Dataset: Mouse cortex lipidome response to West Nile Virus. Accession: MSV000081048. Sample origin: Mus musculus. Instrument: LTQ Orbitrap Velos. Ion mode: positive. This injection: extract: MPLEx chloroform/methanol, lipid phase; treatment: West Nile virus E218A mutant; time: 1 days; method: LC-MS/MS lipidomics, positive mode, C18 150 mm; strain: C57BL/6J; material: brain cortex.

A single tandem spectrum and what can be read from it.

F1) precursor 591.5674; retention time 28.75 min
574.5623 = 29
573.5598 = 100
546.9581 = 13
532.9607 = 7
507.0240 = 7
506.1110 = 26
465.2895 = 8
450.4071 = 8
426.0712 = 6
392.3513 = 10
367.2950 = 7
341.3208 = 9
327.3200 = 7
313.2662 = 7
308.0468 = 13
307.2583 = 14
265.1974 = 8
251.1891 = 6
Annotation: Neutral losses: H2O to 573.5598. Candidate ion formulas, none certain: C39H75O3+ 0.23.
